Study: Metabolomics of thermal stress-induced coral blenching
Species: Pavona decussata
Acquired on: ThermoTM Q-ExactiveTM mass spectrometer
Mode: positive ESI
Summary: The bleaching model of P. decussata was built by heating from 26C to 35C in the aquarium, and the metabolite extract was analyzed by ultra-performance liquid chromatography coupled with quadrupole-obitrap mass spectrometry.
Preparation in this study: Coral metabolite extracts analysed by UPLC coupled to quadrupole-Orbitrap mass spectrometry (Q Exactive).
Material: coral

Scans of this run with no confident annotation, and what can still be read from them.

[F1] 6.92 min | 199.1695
55.055	12	C4H7+ (C8H16O2 lost)
57.995	6
69.070	100	C5H9+ (C7H14O2 lost)
71.049	7	C4H7O+ (C8H16O lost)
74.097	6
83.086	15	C6H11+ (C6H12O2 lost)
86.097	9
95.049	16	C6H7O+ (C6H16O lost)
97.101	12	C7H13+ (C5H10O2 lost)
109.029	7
111.117	70	C8H15+ (C4H8O2 lost)
123.081	11
139.039	90
140.042	7
167.034	17
176.984	6
What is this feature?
Tentative composition C12H23O2+. The call may need more than this one scan. (p = 0.84)

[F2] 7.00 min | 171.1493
55.055	3	C4H7+ (C5H12N2O lost)
57.070	2
69.070	11	C5H9+ (C4H10N2O lost)
72.045	24	C3H6NO+ (C6H13N lost)
83.086	9	C6H11+ (C3H8N2O lost)
89.071	50	C3H9N2O+ (C6H10 lost)
93.070	2
97.101	3	C7H13+ (C2H6N2O lost)
111.081	3	C7H11O+ (C2H8N2 lost)
125.132	3
126.955	3
144.966	2
153.128	2
171.149	100	C9H19N2O+ precursor
Identity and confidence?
Tentatively 3-Cyclohexyl-1,1-dimethylurea, CN(C)C(=O)NC1CCCCC1 (C9H18N2O, [M+H]+). (p = 0.62).
Ranked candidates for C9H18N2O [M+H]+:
- 62% 3-Cyclohexyl-1,1-dimethylurea, CN(C)C(=O)NC1CCCCC1
- 38% something else

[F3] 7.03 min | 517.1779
70.065	6	C4H8N+
84.045	22	C4H6NO+
102.055	33	C4H8NO2+
130.050	100	C5H8NO3+
140.863	6
147.076	62	C5H11N2O3+
150.055	11	C8H8NO2+
168.065	47	C8H10NO3+
175.046	6	C4H7N4O4+
195.077	9	C9H11N2O3+
196.061	59	C9H10NO4+
213.087	71	C9H13N2O4+
214.071	17	C9H12NO5+
231.098	11	C9H15N2O5+
241.082	60	C10H13N2O5+
258.108	16	C10H16N3O5+
259.092	86	C10H15N2O6+
276.119	23	C10H18N3O6+
279.097	8	C13H15N2O5+
297.108	16
324.119	8	C14H18N3O6+ (C6H11NO6 lost)
325.103	25	C14H17N2O7+ (C6H12N2O5 lost)
342.131	30	C14H20N3O7+ (C6H9NO5 lost)
343.112	7
361.892	6
370.125	12	C15H20N3O8+ (C5H9NO4 lost)
388.136	22	C15H22N3O9+ (C5H7NO3 lost)
435.150	7	C18H27O12+ (C2H2N4 lost)
436.132	9
453.160	28	C16H27N3O12+•
454.146	27	C19H24N3O10+ (CH5NO2 lost)
471.173	80	C19H27N4O10+ (CH2O2 lost)
472.174	11
479.986	6
499.167	30	C20H27N4O11+ (H2O lost)
517.175	15	C20H29N4O12+ precursor
Which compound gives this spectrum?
Tentative composition C20H29N4O12+. Likely class: Carboxylic acids and derivatives. (p = 0.80)

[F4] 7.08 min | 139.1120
55.019	4	C3H3O+ (C6H12 lost)
55.055	14	C4H7+ (C5H8O lost)
57.070	7	C4H9+ (C5H6O lost)
65.039	4	C5H5+ (C4H10O lost)
68.998	7
69.034	28	C4H5O+ (C5H10 lost)
69.071	27	C5H9+ (C4H6O lost)
70.942	6
79.055	6	C6H7+ (C3H8O lost)
81.070	14	C6H9+ (C3H6O lost)
82.074	7
83.050	39	C5H7O+ (C4H8 lost)
83.086	13	C6H11+ (C3H4O lost)
88.953	5
93.070	20	C7H9+ (C2H6O lost)
95.086	9	C7H11+ (C2H4O lost)
96.090	6
97.065	15	C6H9O+ (C3H6 lost)
109.029	25
111.024	5
111.968	10
121.029	98
121.065	5
121.101	21	C9H13+ (H2O lost)
122.032	5
128.057	5
129.979	5
139.112	100	C9H15O+ precursor
Which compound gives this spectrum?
Ion formula C9H15O+; adduct and structure open. (p = 1.00)

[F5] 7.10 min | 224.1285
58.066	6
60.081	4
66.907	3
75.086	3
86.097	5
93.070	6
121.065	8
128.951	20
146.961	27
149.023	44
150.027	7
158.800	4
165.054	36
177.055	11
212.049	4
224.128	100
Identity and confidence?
Tentative composition C12H18NO3+. The call may need more than this one scan.

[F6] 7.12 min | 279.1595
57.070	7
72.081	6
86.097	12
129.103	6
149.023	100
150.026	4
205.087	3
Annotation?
Fragments with one fitting formula: 129.103 C6H13N2O+, 86.097 C5H12N+, 72.081 C4H10N+, 57.070 C4H9+.

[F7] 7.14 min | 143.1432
50.015	5
55.055	65	C4H7+ (C5H12O lost)
55.935	29
57.071	21	C4H9+ (C5H10O lost)
59.050	21	C3H7O+ (C6H12 lost)
64.078	6
69.034	7
69.070	99	C5H9+ (C4H10O lost)
71.050	13	C4H7O+ (C5H12 lost)
73.065	10	C4H9O+ (C5H10 lost)
79.055	7
81.070	8	C6H9+ (C3H10O lost)
83.086	70	C6H11+ (C3H8O lost)
84.960	47
85.065	16	C5H9O+ (C4H10 lost)
90.948	11
93.957	6
97.065	13
97.102	64	C7H13+ (C2H6O lost)
98.962	9
102.956	6
102.970	13
107.086	10
114.957	14
114.965	10
115.964	13
116.972	100
117.980	28
120.981	7
125.097	20
128.951	18
129.029	6
132.967	12
132.977	7
Annotation?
Ion C9H19O+, likely [M+H]+ of C9H18O; structure open. (p = 0.97)

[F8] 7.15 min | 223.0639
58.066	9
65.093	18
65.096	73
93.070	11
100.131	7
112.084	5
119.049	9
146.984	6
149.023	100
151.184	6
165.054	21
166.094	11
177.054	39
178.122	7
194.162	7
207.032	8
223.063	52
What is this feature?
Fragments with one fitting formula: 93.070 C7H9+, 58.066 C3H8N+.

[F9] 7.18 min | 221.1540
50.936	4
57.070	54	C4H9+ (C10H12O2 lost)
69.070	12	C5H9+ (C9H12O2 lost)
70.019	4
83.086	11	C6H11+ (C8H10O2 lost)
90.055	100
91.059	7
95.049	7	C6H7O+ (C8H14O lost)
107.086	9	C8H11+ (C6H10O2 lost)
109.102	20	C8H13+ (C6H8O2 lost)
111.081	43	C7H11O+ (C7H10O lost)
116.034	20
121.065	14	C8H9O+ (C6H12O lost)
121.102	10	C9H13+ (C5H8O2 lost)
124.076	8
133.101	7	C10H13+ (C4H8O2 lost)
134.110	6
137.096	27	C9H13O+ (C5H8O lost)
151.112	5	C10H15O+ (C4H6O lost)
153.091	23	C9H13O2+ (C5H8 lost)
160.098	4
161.097	6	C11H13O+ (C3H8O lost)
165.090	43	C10H13O2+ (C4H8 lost)
175.147	28
184.097	21
193.159	65	C13H21O+ (CO lost)
194.162	7
202.107	31
203.110	6
203.142	7
221.154	43	C14H21O2+ precursor
What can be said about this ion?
Ion C14H21O2+, likely [M+H]+ of C14H20O2; structure open. (p = 0.84).
Ranked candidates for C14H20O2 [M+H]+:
- 11% 2,6-Di-tert-butyl-1,4-benzoquinone, CC(C)(C)C1=CC(=O)C=C(C(C)(C)C)C1=O
- 5% 3,5-Di-tert-butyl-o-benzoquinone, CC(C)(C)C1=CC(=O)C(=O)C(C(C)(C)C)=C1
- 84% something else

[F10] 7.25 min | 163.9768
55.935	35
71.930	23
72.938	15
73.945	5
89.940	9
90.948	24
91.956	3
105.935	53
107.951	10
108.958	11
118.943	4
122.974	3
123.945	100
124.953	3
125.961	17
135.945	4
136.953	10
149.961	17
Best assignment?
Reads as inorganic or metal-containing ion. (p = 0.80)

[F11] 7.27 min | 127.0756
55.055	5	C4H7+ (C3H4O2 lost)
55.935	10
57.034	6	C3H5O+ (C4H6O lost)
60.960	3
66.088	13
66.092	7
67.055	26	C5H7+ (C2H4O2 lost)
69.070	12	C5H9+ (C2H2O2 lost)
71.049	11	C4H7O+ (C3H4O lost)
79.055	13	C6H7+ (CH4O2 lost)
81.070	100	C6H9+ (CH2O2 lost)
84.960	9
85.065	25	C5H9O+ (C2H2O lost)
102.970	6
109.065	59	C7H9O+ (H2O lost)
109.101	52
113.019	17
127.075	9	C7H11O2+ precursor
Which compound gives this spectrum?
Ion C7H11O2+, likely [M+H]+ of C7H10O2; structure open. (p = 0.86)

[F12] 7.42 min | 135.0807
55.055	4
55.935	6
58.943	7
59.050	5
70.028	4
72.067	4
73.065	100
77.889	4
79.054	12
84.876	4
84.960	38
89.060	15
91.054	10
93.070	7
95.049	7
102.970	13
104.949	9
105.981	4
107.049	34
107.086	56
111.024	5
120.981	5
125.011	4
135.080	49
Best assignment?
Ion formula C9H11O+; adduct and structure open.

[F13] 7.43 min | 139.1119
55.055	12	C4H7+ (C5H8O lost)
57.070	4	C4H9+ (C5H6O lost)
59.057	4
67.055	5	C5H7+ (C4H8O lost)
68.998	6
69.034	30	C4H5O+ (C5H10 lost)
69.070	24	C5H9+ (C4H6O lost)
79.055	6	C6H7+ (C3H8O lost)
81.070	10	C6H9+ (C3H6O lost)
83.049	44	C5H7O+ (C4H8 lost)
83.086	7	C6H11+ (C3H4O lost)
93.070	19	C7H9+ (C2H6O lost)
95.086	14	C7H11+ (C2H4O lost)
97.065	11	C6H9O+ (C3H6 lost)
107.013	5
109.029	53
111.024	4
111.969	11
121.029	100
121.101	23	C9H13+ (H2O lost)
122.032	8
139.112	74	C9H15O+ precursor
What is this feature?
Ion formula C9H15O+; adduct and structure open. (p = 1.00)

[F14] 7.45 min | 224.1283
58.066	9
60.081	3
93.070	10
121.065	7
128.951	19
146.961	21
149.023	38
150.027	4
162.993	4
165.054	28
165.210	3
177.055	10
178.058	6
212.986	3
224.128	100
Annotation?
Tentative composition C12H18NO3+. The call may need more than this one scan.

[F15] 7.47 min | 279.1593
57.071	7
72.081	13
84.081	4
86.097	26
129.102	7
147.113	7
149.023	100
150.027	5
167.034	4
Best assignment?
Fragments with one fitting formula: 147.113 C6H15N2O2+, 129.102 C6H13N2O+, 86.097 C5H12N+, 72.081 C4H10N+, 57.071 C4H9+.

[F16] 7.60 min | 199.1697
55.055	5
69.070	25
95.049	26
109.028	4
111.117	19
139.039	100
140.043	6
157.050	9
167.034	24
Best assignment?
Ion formula C12H23O2+; adduct and structure open. This scan alone may not settle the call. Much of the strong signal is not assigned to this ion.
